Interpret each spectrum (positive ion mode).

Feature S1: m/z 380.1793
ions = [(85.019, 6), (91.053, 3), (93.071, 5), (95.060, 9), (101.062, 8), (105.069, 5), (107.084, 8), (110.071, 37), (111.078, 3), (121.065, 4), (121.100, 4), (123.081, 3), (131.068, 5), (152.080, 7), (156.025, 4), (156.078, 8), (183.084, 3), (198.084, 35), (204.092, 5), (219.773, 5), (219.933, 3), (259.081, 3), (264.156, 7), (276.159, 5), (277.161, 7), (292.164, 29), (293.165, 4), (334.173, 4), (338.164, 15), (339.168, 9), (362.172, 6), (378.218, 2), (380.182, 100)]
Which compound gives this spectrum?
C18H26N3O6+; most likely C18H25N3O6 as [M+H]+. No structure assigned. Likely class: Carboxylic acids and derivatives. Retention 57 s.
Annotated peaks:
  380.182 C18H26N3O6+ (precursor)
  362.172 C18H24N3O5+ (H2O lost)
  334.173 C17H24N3O4+ (CH2O2 lost)
  292.164 C15H22N3O3+ (C3H4O3 lost)
  276.159 C16H22NO3+ (C2H4N2O3 lost)
  264.156 C10H22N3O5+ (C8H4O lost)
  123.081 C8H11O+
  121.100 C9H13+
  121.065 C8H9O+
  110.071 C5H8N3+
  105.069 C8H9+
  95.060 C5H7N2+
  93.071 C7H9+
  91.053 C7H7+

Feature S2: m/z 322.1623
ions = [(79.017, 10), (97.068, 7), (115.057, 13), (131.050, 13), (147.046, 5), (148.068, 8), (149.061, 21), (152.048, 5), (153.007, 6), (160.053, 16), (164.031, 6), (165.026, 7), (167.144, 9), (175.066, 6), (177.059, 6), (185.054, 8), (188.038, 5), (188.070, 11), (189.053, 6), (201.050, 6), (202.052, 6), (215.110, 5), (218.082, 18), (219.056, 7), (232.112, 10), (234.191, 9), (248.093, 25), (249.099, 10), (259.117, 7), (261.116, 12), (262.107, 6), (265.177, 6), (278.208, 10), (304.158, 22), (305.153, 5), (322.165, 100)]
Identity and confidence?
Composition C15H25NNaO5+; not identified further. Another ion of the same compound would help confirm this. Retention 148 s.

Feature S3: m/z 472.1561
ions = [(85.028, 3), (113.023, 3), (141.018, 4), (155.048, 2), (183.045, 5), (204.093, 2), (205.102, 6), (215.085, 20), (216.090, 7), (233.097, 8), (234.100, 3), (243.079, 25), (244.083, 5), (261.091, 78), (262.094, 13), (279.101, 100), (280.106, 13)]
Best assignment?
[M+NH4]+ of C24H22O9; a weak lead is Echoside C, O=C(O)C1OC(Oc2c(-c3ccccc3)cc(O)c(-c3ccccc3)c2O)C(O)C(O)C1O or something close to it. Retention 151 s.
Annotated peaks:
  279.101 C18H15O3+ (C6H11NO6 lost)
  261.091 C18H13O2+
  243.079 C18H11O+
  233.097 C17H13O+
  215.085 C17H11+
  205.102 C16H13+
  183.045 C12H7O2+
Candidates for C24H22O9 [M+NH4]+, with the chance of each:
  17% O=C(O)C1OC(Oc2cc(-c3ccccc3)c(O)c(O)c2-c2ccccc2)C(O)C(O)C1O
  13% Echoside C, O=C(O)C1OC(Oc2c(-c3ccccc3)cc(O)c(-c3ccccc3)c2O)C(O)C(O)C1O
  70% other

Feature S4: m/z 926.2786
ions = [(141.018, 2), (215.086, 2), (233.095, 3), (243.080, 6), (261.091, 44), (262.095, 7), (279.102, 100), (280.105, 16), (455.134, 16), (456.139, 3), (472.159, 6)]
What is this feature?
Best ion formula, uncertain: C48H48NO18+. Another ion of the same compound would help confirm this. Retention 152 s.
Annotated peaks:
  455.134 C24H23O9+
  279.102 C18H15O3+
  261.091 C18H13O2+
  243.080 C18H11O+

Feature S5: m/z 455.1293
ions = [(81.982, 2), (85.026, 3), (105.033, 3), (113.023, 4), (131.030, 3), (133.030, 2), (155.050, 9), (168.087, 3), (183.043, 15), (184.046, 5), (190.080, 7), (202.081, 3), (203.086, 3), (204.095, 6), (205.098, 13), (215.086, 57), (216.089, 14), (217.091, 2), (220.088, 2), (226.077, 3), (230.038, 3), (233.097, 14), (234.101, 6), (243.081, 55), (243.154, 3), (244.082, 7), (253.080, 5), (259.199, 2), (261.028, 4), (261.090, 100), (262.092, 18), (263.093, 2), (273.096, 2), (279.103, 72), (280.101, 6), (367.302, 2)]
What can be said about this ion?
[M+H]+ of C24H22O9; a weak lead is O=C(O)C1OC(Oc2cc(-c3ccccc3)c(O)c(O)c2-c2ccccc2)C(O)C(O)C1O or something close to it. Retention 153 s.
Annotated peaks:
  279.103 C18H15O3+ (C6H8O6 lost)
  261.090 C18H13O2+ (C6H10O7 lost)
  243.081 C18H11O+
  233.097 C17H13O+
  215.086 C17H11+
  183.043 C12H7O2+
  155.050 C11H7O+
  113.023 C5H5O3+
Candidates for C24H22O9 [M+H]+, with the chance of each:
  28% Echoside C, O=C(O)C1OC(Oc2c(-c3ccccc3)cc(O)c(-c3ccccc3)c2O)C(O)C(O)C1O
  10% O=C(O)C1OC(Oc2cc(-c3ccccc3)c(O)c(O)c2-c2ccccc2)C(O)C(O)C1O
  62% other

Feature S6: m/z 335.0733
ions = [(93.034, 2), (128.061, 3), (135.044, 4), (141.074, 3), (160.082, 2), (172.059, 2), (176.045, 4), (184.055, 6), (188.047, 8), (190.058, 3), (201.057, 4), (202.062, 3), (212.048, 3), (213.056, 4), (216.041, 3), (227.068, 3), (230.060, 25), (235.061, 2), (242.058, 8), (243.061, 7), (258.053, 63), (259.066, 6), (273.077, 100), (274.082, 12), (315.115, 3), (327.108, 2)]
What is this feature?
[M+H]+ of C16H14O8; a weak lead is COc1cc(O)cc(C(=O)O)c1Oc1cc(C)cc(O)c1C(=O)O or something close to it. Likely class: Benzene and substituted derivatives. Retention 160 s.
Annotated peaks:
  273.077 C15H13O5+ (CH2O3 lost)
  213.056 C13H9O3+ (C3H6O5 lost)
  135.044 C8H7O2+
Candidates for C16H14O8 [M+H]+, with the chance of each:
  24% COc1cc(O)cc(C(=O)O)c1Oc1cc(C)cc(O)c1C(=O)O
  10% Barceloneic acid B, COc1cc(O)c(Oc2cc(C)cc(O)c2C(=O)O)c(C(=O)O)c1
  66% other

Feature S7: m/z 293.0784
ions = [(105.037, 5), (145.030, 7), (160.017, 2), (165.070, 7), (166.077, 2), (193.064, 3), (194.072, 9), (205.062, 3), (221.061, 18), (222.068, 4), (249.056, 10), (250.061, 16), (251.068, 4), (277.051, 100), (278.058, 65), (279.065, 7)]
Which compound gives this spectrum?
Tentatively karanjin, COc1c(-c2ccccc2)oc2c(ccc3occc32)c1=O (C18H12O4, [M+H]+). Likely class: Flavonoids. Retention 216 s.
Annotated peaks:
  279.065 C17H11O4+ (CH2 lost)
  277.051 C17H9O4+ (CH4 lost)
  251.068 C16H11O3+ (C2H2O lost)
  249.056 C16H9O3+ (C2H4O lost)
  221.061 C15H9O2+ (C3H4O2 lost)
  165.070 C13H9+ (C5H4O4 lost)
  145.030 C9H5O2+ (C9H8O2 lost)
Candidates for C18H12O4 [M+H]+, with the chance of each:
  50% karanjin, COc1c(-c2ccccc2)oc2c(ccc3occc32)c1=O
  13% 7-methoxy-8-phenylfuro[3,2-h]chromen-6-one, COc1c(-c2ccccc2)oc2c(ccc3ccoc32)c1=O
  9% Ponganone XI, COc1c(-c2ccccc2)oc2cc3occc3cc2c1=O
  4% CCc1c(C2=C=CC=C2)oc2c(cc(O)c3occc32)c1=O (in silico)
  24% other

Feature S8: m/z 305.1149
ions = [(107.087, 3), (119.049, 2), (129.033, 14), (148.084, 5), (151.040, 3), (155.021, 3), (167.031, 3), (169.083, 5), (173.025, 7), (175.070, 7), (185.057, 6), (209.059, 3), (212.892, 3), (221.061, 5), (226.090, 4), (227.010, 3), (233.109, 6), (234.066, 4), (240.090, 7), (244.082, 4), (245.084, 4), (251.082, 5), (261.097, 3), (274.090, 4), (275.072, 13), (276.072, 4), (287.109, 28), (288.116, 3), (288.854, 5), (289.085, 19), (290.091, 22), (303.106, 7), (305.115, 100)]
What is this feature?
[M+H]+ of C20H16O3; a weak lead is 8,8-dimethyl-2-phenylpyrano[2,3-f]chromen-4-one, CC1(C)C=Cc2c(ccc3c(=O)cc(-c4ccccc4)oc23)O1 or something close to it. Retention 233 s.
Annotated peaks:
  305.115 C20H17O3+ (precursor)
  289.085 C19H13O3+ (CH4 lost)
  287.109 C20H15O2+ (H2O lost)
  275.072 C18H11O3+ (C2H6 lost)
  221.061 C15H9O2+ (C5H8O lost)
  209.059 C14H9O2+ (C6H8O lost)
  151.040 C8H7O3+ (C12H10 lost)
  129.033 C9H5O+ (C11H12O2 lost)
  119.049 C8H7O+ (C12H10O2 lost)
  107.087 C8H11+ (C12H6O3 lost)
Candidates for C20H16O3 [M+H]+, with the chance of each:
  45% 8,8-dimethyl-2-phenylpyrano[2,3-f]chromen-4-one, CC1(C)C=Cc2c(ccc3c(=O)cc(-c4ccccc4)oc23)O1
  55% other

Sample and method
Instrument: Maxis II HD Bruker q-TOF
Study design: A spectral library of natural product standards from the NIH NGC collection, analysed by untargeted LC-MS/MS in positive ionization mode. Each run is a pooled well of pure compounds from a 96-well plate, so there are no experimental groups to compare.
Preparation in this study: Pooled pure compounds per plate column, analysed by LC-ESI-MS/MS on a Maxis II HD Bruker q-TOF in positive mode with one LC method.
Run type: standard
Dataset: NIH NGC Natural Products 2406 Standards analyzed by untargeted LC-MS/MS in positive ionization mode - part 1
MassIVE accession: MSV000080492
